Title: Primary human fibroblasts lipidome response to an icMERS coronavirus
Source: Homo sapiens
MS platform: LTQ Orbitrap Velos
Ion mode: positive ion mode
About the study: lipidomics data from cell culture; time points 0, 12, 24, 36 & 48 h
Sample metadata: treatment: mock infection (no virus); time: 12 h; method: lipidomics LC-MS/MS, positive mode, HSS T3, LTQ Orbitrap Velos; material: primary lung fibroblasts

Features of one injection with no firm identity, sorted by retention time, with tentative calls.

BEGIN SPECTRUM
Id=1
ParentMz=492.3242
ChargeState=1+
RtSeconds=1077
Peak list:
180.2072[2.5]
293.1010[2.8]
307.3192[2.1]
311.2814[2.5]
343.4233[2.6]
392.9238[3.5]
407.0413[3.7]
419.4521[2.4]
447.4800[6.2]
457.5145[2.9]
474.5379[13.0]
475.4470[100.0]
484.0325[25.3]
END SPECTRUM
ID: Ion formula probably C28H47NO4P+. This ion alone may not settle the call. Some main peaks are unassigned, so the spectrum may be mixed.

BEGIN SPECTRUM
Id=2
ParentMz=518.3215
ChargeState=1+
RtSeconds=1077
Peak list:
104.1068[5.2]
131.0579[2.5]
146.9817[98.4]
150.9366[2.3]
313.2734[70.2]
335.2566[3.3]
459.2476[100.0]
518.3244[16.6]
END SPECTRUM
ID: Likely formula C24H50NO7P ([M+Na]+, ion C24H50NNaO7P+). (p = 1.00).
Peak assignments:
  m/z 518.3244 C24H50NNaO7P+ (precursor)
  m/z 459.2476 C21H41NaO7P+ (C3H9N lost)
  m/z 313.2734 C19H37O3+
  m/z 146.9817 C2H5NaO4P+
  m/z 104.1068 C5H14NO+

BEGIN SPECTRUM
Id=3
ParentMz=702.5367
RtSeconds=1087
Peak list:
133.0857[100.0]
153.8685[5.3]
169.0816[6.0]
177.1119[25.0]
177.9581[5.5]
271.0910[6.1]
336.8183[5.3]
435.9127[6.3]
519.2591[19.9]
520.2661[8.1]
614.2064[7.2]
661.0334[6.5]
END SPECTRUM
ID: Ion formula probably C35H76NO12+. (p = 0.51).
Peak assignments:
  m/z 177.1119 C8H17O4+
  m/z 133.0857 C6H13O3+

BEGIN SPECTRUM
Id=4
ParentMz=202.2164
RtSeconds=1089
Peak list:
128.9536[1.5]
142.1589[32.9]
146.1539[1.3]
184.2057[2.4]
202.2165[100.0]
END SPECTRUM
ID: Likely formula C12H27NO ([M+H]+, ion C12H28NO+). (p = 0.87).
Peak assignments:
  m/z 202.2165 C12H28NO+ (precursor)
  m/z 184.2057 C12H26N+ (H2O lost)
  m/z 142.1589 C9H20N+ (C3H8O lost)

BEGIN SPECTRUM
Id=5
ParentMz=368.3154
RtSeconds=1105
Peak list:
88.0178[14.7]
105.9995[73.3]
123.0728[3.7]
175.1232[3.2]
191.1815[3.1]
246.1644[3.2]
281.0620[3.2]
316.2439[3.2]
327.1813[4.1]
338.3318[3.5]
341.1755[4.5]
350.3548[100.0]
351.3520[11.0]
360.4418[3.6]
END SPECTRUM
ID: Ion formula C22H42NO3+; adduct and structure open. This scan alone may not settle the call. Some main peaks are unassigned, so the spectrum may be mixed.

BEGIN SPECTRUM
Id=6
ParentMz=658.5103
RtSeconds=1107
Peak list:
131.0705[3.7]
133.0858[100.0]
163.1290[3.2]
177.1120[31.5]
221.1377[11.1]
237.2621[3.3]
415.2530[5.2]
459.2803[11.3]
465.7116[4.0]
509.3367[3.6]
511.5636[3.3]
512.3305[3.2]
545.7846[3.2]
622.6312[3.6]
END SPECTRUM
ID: Likely formula C33H68O11 ([M+NH4]+, ion C33H72NO11+). (p = 0.86).
Peak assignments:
  m/z 459.2803 C20H43O11+
  m/z 415.2530 C18H39O10+
  m/z 221.1377 C10H21O5+
  m/z 177.1120 C8H17O4+
  m/z 133.0858 C6H13O3+
Chance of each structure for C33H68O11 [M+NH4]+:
  CCCCCCCCCCCC(C)OCCOCCOCCOCCOCCOCCOCCOCCOCCOCCO 0.13
  C13-Alcohol-10-ethoxylate, CCCCCCCCCCCCCOCCOCCOCCOCCOCCOCCOCCOCCOCCOCCO 0.11
  other 0.76

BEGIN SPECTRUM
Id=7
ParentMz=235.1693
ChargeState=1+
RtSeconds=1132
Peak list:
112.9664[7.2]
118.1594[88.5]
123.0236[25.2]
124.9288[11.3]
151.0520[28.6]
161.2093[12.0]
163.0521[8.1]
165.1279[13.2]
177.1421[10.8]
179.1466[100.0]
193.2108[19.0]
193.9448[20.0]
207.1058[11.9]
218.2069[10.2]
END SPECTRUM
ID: Ion formula C15H23O2+; adduct and structure open. This scan alone may not settle the call. Some main peaks are unassigned, so the spectrum may be mixed.

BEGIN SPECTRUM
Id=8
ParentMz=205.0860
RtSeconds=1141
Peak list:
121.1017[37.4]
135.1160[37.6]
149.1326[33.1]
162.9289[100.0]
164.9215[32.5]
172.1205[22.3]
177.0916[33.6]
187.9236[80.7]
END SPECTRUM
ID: Neutral losses: CO to 177.0916.

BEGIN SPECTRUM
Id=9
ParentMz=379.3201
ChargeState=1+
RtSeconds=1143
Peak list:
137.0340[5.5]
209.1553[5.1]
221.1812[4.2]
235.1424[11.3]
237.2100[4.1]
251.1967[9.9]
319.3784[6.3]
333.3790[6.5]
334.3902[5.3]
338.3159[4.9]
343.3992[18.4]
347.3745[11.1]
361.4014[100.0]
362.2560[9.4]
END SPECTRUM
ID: Ion formula C24H43O3+; adduct and structure open. This scan alone may not settle the call. Some main peaks are unassigned, so the spectrum may be mixed.

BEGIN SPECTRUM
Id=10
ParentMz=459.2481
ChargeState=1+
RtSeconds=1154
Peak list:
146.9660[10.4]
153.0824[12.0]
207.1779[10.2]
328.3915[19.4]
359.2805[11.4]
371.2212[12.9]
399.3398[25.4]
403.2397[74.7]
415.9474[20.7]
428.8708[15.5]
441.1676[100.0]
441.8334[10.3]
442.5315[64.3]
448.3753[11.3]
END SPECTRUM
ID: Ion formula probably C21H41NaO7P+. This scan alone may not settle the call. Some main peaks are unassigned, so the spectrum may be mixed.

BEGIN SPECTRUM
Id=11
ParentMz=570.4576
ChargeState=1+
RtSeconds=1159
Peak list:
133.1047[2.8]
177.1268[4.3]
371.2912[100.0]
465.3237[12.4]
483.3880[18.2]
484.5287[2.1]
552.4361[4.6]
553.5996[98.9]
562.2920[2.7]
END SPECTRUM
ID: Ion formula probably C29H64NO9+. This scan alone may not settle the call.

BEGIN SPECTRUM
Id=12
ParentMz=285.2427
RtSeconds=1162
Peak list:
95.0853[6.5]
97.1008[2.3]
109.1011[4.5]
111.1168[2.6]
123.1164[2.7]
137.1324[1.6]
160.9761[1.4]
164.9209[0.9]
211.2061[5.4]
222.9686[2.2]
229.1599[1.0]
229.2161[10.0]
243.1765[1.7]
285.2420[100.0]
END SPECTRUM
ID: Tentatively the lipid MG 14:0 (C17H34O4, [M+H-H2O]+). (p = 0.58).
Peak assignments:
  m/z 285.2420 C17H33O3+ (precursor)
  m/z 229.2161 C14H29O2+ (C3H4O lost)
  m/z 211.2061 C14H27O+ (C3H6O2 lost)
  m/z 137.1324 C10H17+
  m/z 123.1164 C9H15+
  m/z 111.1168 C8H15+
  m/z 109.1011 C8H13+
  m/z 97.1008 C7H13+
  m/z 95.0853 C7H11+

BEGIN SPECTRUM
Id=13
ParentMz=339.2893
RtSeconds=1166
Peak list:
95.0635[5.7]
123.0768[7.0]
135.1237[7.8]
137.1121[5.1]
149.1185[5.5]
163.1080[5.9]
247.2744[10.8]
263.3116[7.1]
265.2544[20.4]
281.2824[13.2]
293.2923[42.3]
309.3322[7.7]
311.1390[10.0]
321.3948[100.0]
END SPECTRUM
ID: Ion formula C21H39O3+; adduct and structure open. This scan alone may not settle the call. Some main peaks are unassigned, so the spectrum may be mixed.

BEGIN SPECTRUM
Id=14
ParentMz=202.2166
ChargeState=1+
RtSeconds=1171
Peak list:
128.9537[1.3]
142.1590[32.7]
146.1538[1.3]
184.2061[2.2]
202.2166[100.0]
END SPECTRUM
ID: Likely formula C12H27NO ([M+H]+, ion C12H28NO+). (p = 0.87).
Peak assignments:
  m/z 202.2166 C12H28NO+ (precursor)
  m/z 184.2061 C12H26N+ (H2O lost)
  m/z 142.1590 C9H20N+ (C3H8O lost)

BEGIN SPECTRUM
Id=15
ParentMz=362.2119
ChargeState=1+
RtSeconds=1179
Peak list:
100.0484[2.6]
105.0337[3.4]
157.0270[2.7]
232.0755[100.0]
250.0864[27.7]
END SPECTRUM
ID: [M+H]+ of C24H27NO2, probably Octocrylene, CCCCC(CC)COC(=O)C(C#N)=C(c1ccccc1)c1ccccc1. Class: Benzene and substituted derivatives. (p = 0.80).
Peak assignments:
  m/z 250.0864 C16H12NO2+
  m/z 232.0755 C16H10NO+
Chance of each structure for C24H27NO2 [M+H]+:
  Octocrylene, CCCCC(CC)COC(=O)C(C#N)=C(c1ccccc1)c1ccccc1 0.80
  other 0.20

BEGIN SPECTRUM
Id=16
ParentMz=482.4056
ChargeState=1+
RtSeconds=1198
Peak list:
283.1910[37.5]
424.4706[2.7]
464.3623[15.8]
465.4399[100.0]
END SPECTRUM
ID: Ion formula probably C25H56NO7+. This scan alone may not settle the call. Some main peaks are unassigned, so the spectrum may be mixed.

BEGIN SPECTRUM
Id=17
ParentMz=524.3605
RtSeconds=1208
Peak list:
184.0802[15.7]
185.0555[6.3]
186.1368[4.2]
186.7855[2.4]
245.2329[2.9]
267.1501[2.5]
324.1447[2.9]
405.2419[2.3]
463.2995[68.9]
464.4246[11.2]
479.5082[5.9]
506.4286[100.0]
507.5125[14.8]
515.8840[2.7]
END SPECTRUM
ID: Ion formula probably C26H53NO7P+. What was isolated is the M+2 isotope of that ion.

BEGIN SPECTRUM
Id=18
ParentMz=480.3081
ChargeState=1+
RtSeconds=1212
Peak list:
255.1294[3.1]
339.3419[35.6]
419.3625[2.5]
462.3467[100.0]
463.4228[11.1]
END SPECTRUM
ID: Ion formula probably C23H47NO7P+. Some main peaks are unassigned, so the spectrum may be mixed.

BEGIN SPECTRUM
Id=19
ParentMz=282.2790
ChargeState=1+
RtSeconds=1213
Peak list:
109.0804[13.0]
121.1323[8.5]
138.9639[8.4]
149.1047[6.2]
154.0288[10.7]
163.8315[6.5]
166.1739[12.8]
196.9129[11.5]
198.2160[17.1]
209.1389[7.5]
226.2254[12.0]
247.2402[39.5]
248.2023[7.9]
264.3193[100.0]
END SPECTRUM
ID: Ion formula probably C18H36NO+. Some main peaks are unassigned, so the spectrum may be mixed.

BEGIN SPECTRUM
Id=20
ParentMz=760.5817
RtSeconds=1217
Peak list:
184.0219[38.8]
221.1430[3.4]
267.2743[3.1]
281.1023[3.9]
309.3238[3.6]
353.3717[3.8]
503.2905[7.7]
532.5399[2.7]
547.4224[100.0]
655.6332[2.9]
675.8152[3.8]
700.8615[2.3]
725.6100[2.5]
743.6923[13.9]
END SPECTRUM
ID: Ion formula probably C42H83NO8P+. This scan alone may not settle the call.

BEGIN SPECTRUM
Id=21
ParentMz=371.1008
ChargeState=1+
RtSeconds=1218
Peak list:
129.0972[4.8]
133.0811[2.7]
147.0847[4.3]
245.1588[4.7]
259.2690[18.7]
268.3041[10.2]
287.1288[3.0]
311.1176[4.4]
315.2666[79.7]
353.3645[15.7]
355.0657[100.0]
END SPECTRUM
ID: Reads as siloxane background ion. This scan alone may not settle the call. (p = 0.93)

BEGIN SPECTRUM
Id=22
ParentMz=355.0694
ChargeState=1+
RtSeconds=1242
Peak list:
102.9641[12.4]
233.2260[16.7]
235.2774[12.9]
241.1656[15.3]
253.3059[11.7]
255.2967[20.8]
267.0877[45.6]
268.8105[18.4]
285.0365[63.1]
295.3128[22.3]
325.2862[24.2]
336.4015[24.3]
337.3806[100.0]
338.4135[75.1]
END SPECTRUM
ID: Reads as siloxane background ion. This scan alone may not settle the call. (p = 0.93)

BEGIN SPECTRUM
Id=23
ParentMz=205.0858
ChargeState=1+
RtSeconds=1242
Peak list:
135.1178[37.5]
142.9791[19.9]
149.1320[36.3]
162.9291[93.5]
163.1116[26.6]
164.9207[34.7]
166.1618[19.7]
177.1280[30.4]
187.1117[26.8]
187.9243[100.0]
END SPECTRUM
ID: No confident match or formula.

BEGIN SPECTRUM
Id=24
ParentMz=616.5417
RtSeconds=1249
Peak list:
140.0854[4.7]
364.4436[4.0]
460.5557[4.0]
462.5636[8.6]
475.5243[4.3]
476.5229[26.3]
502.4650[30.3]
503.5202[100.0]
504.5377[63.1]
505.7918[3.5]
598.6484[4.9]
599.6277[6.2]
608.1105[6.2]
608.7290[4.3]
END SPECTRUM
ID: Reads as inorganic or metal-containing ion. (p = 0.65)

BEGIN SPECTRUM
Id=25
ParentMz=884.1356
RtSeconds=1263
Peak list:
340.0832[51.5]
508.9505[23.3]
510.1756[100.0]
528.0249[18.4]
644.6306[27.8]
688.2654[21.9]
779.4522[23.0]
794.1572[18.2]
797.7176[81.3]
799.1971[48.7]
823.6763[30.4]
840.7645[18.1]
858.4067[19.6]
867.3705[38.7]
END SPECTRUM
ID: Ion formula probably C25H41N7O20P3S+. This scan alone may not settle the call. Some main peaks are unassigned, so the spectrum may be mixed.

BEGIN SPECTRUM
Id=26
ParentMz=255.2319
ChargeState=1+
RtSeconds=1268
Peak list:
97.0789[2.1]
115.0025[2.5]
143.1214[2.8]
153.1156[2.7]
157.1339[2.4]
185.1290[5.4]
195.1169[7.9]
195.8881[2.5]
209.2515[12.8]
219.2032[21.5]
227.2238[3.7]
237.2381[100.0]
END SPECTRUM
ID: Ion formula C16H31O2+; adduct and structure open. This scan alone may not settle the call. Some main peaks are unassigned, so the spectrum may be mixed.

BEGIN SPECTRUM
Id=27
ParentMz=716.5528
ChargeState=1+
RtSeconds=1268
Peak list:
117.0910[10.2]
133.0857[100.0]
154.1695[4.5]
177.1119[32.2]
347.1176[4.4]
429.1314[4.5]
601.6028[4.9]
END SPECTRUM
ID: Tentatively CCCCCCCCCCCCCCOCCOCCOCCOCCOCCOCCOCCOCCOCCOCCOCCO or a related isomer (C36H74O12, [M+NH4]+). Class: Organooxygen compounds. (p = 0.51).
Peak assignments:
  m/z 347.1176 C11H23O12+
  m/z 177.1119 C8H17O4+
  m/z 133.0857 C6H13O3+
  m/z 117.0910 C6H13O2+
Chance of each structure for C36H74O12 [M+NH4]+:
  CCCCCCCCCCCCCCOCCOCCOCCOCCOCCOCCOCCOCCOCCOCCOCCO 0.51
  other 0.49

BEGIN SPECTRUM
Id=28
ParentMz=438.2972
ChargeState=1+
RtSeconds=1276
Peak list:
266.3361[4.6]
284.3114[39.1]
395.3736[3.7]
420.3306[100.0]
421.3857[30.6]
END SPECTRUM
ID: Ion formula C21H45NO6P+; adduct and structure open. This scan alone may not settle the call. Some main peaks are unassigned, so the spectrum may be mixed.

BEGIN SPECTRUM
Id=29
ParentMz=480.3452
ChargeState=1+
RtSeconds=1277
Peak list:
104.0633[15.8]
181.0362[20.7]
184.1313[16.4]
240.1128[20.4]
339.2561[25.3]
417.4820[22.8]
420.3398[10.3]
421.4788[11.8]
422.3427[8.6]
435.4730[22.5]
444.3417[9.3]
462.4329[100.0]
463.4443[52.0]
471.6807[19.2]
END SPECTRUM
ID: Ion formula probably C24H51NO6P+. This scan alone may not settle the call. Some main peaks are unassigned, so the spectrum may be mixed.
